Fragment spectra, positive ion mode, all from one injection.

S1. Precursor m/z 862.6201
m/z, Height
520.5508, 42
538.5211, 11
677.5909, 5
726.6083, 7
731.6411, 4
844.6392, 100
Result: Best ion formula, uncertain: C46H88NO13+. A better scan would help confirm this. Much of the strong signal is not assigned to this ion. It comes off at 33.4 min.

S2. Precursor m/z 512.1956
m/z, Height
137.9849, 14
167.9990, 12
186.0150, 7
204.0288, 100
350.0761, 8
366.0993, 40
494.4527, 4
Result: Tentatively globo-H, CC(=O)NC1C(O)OC(CO)C(O)C1OC1OC(CO)C(O)C(O)C1OC1OC(C)C(O)C(O)C1O or a related isomer (C20H35NO15, [M+H-H2O]+). Class: Organooxygen compounds. A better scan would help confirm this. Confidence 0.52. It comes off at 33.5 min.
Peak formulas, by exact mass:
  204.0288: C10H6NO4+
Ranked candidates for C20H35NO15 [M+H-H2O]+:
  0.28 globo-H, CC(=O)NC1C(O)OC(CO)C(O)C1OC1OC(CO)C(O)C(O)C1OC1OC(C)C(O)C(O)C1O
  0.07 Glycan Le-X Trisaccharide, CC(=O)NC1C(O)OC(CO)C(OC2OC(CO)C(O)C(O)C2O)C1OC1OC(C)C(O)C(O)C1O
  0.05 Glycan Le-A Trisaccharide, CC(=O)NC1C(O)OC(CO)C(OC2OC(C)C(O)C(O)C2O)C1OC1OC(CO)C(O)C(O)C1O
  0.60 other

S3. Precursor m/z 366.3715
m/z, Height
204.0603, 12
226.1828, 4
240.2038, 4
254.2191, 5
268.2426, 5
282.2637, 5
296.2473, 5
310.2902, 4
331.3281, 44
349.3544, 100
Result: Composition C24H48NO+; not identified further. A better scan would help confirm this. Much of the strong signal is not assigned to this ion. It comes off at 33.6 min.

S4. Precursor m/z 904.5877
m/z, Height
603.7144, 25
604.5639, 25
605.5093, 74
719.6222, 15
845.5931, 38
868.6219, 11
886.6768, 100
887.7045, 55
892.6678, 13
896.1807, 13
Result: Best ion formula, uncertain: C47H87NO13P+. It comes off at 33.9 min.

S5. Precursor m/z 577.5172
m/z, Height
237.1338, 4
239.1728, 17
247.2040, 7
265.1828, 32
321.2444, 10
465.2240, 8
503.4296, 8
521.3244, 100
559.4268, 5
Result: Best ion formula, uncertain: C37H69O4+. A better scan would help confirm this. Much of the strong signal is not assigned to this ion. It comes off at 34.0 min.

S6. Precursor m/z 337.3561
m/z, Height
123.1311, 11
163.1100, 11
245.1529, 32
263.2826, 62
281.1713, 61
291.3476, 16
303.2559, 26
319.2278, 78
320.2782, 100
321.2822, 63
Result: Best ion formula, uncertain: C22H45N2+. Much of the strong signal is not assigned to this ion. It comes off at 34.0 min.

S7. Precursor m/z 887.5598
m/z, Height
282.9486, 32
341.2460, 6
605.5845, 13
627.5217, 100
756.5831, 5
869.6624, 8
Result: Tentatively the lipid PI 38:4 (C47H83O13P, [M+H]+). Confidence 0.69. It comes off at 34.1 min.
Peak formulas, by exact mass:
  282.9486: C6H4O11P+
  605.5845: C40H77O3+

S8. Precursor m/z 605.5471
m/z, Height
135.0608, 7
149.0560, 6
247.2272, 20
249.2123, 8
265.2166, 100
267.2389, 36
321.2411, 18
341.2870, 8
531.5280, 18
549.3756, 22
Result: C39H73O4+; most likely C39H74O5 as [M+H-H2O]+. No structure assigned. Class: Glycerolipids. A better scan would help confirm this. Confidence 0.88. It comes off at 34.3 min.
Peak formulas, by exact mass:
  247.2272: C14H31O3+
  265.2166: C17H29O2+
  321.2411: C20H33O3+

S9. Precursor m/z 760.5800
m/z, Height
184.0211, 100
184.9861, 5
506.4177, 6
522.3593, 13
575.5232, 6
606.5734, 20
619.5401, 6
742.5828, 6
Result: Best ion formula, uncertain: C42H83NO8P+. A better scan would help confirm this. It comes off at 34.3 min.

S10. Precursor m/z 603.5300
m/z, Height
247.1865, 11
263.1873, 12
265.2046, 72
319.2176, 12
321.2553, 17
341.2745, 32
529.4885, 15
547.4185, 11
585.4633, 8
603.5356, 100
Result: Best ion formula, uncertain: C39H71O4+. A better scan would help confirm this. Much of the strong signal is not assigned to this ion. It comes off at 34.5 min.

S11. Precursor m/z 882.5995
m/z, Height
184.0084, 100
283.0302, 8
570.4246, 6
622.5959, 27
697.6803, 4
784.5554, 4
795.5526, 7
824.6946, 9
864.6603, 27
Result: Best ion formula, uncertain: C52H85NO8P+. A better scan would help confirm this. It comes off at 34.7 min.

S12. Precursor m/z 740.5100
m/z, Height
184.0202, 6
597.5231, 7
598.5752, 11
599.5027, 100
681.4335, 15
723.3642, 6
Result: Best ion formula, uncertain: C41H73NO8P+. Class: Glycerophospholipids. The selected precursor is its M+2 isotope peak. Confidence 0.88. It comes off at 34.9 min.

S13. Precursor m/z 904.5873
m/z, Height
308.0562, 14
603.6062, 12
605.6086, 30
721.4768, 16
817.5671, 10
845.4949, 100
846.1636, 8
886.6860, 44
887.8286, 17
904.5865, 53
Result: Best ion formula, uncertain: C47H87NO13P+. Much of the strong signal is not assigned to this ion. It comes off at 35.0 min.

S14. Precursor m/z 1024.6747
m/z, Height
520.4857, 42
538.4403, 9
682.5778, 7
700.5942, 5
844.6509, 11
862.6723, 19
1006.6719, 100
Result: Best ion formula, uncertain: C52H98NO18+. A better scan would help confirm this. It comes off at 35.1 min.

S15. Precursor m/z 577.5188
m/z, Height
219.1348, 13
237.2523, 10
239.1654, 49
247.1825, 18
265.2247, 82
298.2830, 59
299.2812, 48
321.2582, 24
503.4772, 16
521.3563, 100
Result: Best ion formula, uncertain: C37H69O4+. A better scan would help confirm this. It comes off at 35.1 min.

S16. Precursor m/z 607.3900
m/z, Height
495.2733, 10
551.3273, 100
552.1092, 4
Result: C38H56O4P+; most likely C38H55O4P as [M+H]+. No structure assigned. A better scan would help confirm this. Confidence 0.78. It comes off at 35.2 min.
Peak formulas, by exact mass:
  551.3273: C34H48O4P+ loss of C4H8
Ranked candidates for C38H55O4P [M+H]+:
  0.11 CC(C)(C)c1ccc(OP(=O)(Oc2ccc(C(C)(C)C)cc2C(C)(C)C)Oc2ccc(C(C)(C)C)cc2C(C)(C)C)cc1 (in silico)
  0.03 (2-tert-butylphenyl) bis(2,4-ditert-butylphenyl) phosphate, CC(C)(C)c1ccc(OP(=O)(Oc2ccccc2C(C)(C)C)Oc2ccc(C(C)(C)C)cc2C(C)(C)C)c(C(C)(C)C)c1
  0.86 other

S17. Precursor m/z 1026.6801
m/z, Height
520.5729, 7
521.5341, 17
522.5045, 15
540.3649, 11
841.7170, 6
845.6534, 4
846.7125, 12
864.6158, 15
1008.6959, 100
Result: Best ion formula, uncertain: C52H98NO18+. The selected precursor is its M+2 isotope peak. It comes off at 35.3 min.

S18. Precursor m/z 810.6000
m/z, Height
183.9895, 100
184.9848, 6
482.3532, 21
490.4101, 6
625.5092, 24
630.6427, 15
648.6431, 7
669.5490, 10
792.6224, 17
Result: Best ion formula, uncertain: C46H85NO8P+. A better scan would help confirm this. Much of the strong signal is not assigned to this ion. It comes off at 35.3 min.

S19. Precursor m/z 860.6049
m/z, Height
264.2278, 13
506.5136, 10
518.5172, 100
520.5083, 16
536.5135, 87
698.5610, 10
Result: Best ion formula, uncertain: C46H86NO13+. It comes off at 35.3 min.

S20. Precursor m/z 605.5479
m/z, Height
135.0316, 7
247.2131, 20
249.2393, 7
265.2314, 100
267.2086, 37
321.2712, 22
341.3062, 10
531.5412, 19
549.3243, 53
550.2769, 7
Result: Composition C39H73O4+; not identified further. A better scan would help confirm this. It comes off at 35.4 min.

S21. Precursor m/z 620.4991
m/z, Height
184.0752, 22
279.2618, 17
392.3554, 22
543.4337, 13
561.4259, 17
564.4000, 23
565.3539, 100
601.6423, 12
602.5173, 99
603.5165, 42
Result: Best ion formula, uncertain: C34H71NO6P+. It comes off at 35.6 min.

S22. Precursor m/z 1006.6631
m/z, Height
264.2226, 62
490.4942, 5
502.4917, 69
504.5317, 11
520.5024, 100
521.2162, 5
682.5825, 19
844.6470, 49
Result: Composition C52H96NO17+; not identified further. A better scan would help confirm this. Much of the strong signal is not assigned to this ion. It comes off at 35.6 min.

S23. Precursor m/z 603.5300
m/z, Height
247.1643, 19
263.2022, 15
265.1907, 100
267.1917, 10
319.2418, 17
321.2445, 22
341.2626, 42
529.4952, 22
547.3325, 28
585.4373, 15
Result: Best ion formula, uncertain: C39H71O4+. A better scan would help confirm this. It comes off at 35.6 min.

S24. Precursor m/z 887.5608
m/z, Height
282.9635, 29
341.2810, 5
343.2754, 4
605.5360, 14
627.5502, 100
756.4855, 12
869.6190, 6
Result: Tentatively the lipid PI 38:4 (C47H83O13P, [M+H]+). A better scan would help confirm this. Confidence 0.69. It comes off at 35.7 min.
Peak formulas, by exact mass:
  605.5360: C35H73O7+
  627.5502: C45H71O+

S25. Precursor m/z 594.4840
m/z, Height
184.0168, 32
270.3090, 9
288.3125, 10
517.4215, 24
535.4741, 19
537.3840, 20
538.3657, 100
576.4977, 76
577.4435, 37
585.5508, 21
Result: Composition C32H69NO6P+; not identified further. A better scan would help confirm this. It comes off at 36.0 min.

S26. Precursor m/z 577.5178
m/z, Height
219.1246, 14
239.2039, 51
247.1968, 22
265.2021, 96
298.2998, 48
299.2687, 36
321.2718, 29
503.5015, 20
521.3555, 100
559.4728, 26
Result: Best ion formula, uncertain: C37H69O4+. A better scan would help confirm this. Much of the strong signal is not assigned to this ion. It comes off at 36.1 min.

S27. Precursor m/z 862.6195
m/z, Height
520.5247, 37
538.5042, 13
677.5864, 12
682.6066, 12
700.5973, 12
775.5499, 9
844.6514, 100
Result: Best ion formula, uncertain: C46H88NO13+. A better scan would help confirm this. Much of the strong signal is not assigned to this ion. It comes off at 36.1 min.

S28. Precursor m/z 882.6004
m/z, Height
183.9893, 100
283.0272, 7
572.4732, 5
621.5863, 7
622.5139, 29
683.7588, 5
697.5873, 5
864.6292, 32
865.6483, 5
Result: Best ion formula, uncertain: C52H85NO8P+. A better scan would help confirm this. It comes off at 36.2 min.

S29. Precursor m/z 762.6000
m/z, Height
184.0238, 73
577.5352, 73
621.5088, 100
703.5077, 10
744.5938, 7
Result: Tentatively the lipid PC 34:0 (C42H84NO8P, [M+H]+). A better scan would help confirm this. Confidence 0.65. It comes off at 36.4 min.
Peak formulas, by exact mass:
  184.0238: C7H6NO5+
  577.5352: C41H69O+

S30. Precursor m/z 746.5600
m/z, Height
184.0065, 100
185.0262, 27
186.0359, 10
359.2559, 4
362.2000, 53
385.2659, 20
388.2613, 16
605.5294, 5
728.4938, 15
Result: Formula candidates: C41H82NO6P2+ 0.14. It comes off at 36.5 min.

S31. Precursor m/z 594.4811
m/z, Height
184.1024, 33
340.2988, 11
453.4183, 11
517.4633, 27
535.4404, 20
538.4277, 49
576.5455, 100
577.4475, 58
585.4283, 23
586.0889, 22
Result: Composition C32H69NO6P+; not identified further. A better scan would help confirm this. It comes off at 37.0 min.

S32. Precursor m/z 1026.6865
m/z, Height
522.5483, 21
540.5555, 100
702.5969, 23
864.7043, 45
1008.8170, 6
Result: Best ion formula, uncertain: C52H100NO18+. A better scan would help confirm this. Much of the strong signal is not assigned to this ion. It comes off at 37.2 min.

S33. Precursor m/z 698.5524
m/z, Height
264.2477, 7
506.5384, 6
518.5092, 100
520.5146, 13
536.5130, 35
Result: Best ion formula, uncertain: C40H76NO8+. A better scan would help confirm this. It comes off at 37.2 min.

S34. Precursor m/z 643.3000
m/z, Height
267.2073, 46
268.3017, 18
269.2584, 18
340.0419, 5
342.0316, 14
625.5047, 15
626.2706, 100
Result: Formula candidates: C34H43F3N4O3P+ 0.42. It comes off at 37.6 min.

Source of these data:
Species: Homo sapiens
Mass spectrometer: LTQ Orbitrap Velos
Preparation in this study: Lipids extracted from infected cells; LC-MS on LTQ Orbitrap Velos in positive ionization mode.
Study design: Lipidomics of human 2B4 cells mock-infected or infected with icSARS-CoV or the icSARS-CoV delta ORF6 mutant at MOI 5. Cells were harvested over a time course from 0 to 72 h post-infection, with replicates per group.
Sample metadata: dose: MOI 5; material: cells; method: lipidomics, positive ionization, LTQ Orbitrap Velos; treatment: icSARS-CoV infection; time: 60 h post-infection; strain: 2B4
Project: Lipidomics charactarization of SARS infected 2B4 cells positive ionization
